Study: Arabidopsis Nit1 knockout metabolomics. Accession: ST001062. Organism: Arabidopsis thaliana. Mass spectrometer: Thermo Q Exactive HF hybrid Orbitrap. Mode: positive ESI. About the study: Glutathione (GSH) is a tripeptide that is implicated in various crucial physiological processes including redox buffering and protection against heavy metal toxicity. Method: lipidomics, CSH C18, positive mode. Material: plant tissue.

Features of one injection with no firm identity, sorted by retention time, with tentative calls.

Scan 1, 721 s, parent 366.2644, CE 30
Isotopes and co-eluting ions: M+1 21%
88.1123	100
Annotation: Composition C21H36NO4+; not identified further. This scan alone may not settle the call.
Peak assignments: 88.1123 C5H14N+

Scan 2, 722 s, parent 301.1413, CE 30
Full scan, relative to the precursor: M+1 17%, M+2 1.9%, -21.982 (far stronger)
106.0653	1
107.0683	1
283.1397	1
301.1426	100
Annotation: Tentative composition C16H22NaO4+. This scan alone may not settle the call.

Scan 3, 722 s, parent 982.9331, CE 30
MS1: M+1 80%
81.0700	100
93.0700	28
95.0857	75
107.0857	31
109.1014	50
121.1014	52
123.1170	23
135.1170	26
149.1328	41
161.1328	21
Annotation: Low-mass fragments fit 161.1328 C12H17+, 149.1328 C11H17+, 135.1170 C10H15+, 123.1170 C9H15+, 109.1014 C8H13+, 107.0857 C8H11+, 95.0857 C7H11+, 93.0700 C7H9+, 81.0700 C6H9+. No confident formula. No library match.

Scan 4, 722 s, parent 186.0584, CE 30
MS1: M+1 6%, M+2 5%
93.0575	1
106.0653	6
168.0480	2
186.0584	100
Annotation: Tentative composition C8H12NO2S+. The call may need more than this one scan.
Peak assignments: 93.0575 C6H7N+• | 106.0653 C7H8N+ (loss of CH4O2S) | 168.0480 C8H10NOS+ (loss of H2O) | 186.0584 precursor

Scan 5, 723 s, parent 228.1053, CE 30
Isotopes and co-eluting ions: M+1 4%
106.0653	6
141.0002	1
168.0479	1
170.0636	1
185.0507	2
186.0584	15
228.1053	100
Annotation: Mass differences fit C3H6 to 186.0584. Formula candidates: C11H18NO2S+ 0.79. The first would be C11H17NO2S as [M+H]+. If C11H18NO2S+: fragments: 186.0584 C8H12NO2S+, 170.0636 C8H12NOS+, 168.0479 C8H10NOS+, 141.0002 C6H5O2S+, 106.0653 C7H8N+. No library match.

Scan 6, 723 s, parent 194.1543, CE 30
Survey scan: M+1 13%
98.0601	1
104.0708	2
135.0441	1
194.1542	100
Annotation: Composition C12H20NO+; not identified further. This scan alone may not settle the call.

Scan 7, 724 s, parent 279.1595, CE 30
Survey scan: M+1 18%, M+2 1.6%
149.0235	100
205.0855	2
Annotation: [M+H]+ of C16H22O4; a weak lead is Dibutyl phthalate, CCCCOC(=O)c1ccccc1C(=O)OCCCC or something close to it. Likely class: Benzene and substituted derivatives.
Peak assignments: 149.0235 C8H5O3+
Chance of each structure for C16H22O4 [M+H]+: Dibutyl phthalate, CCCCOC(=O)c1ccccc1C(=O)OCCCC: 47% | Octyl hydrogen phthalate, CCCCCCCCOC(=O)c1ccccc1C(=O)O: 5% | Diisobutyl phthalate, CC(C)COC(=O)c1ccccc1C(=O)OCC(C)C: 4% | none of these: 44%

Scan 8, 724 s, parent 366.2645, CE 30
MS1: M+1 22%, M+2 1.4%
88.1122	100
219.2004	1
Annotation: Composition C21H36NO4+; not identified further. This scan alone may not settle the call.
Peak assignments: 88.1122 C5H14N+
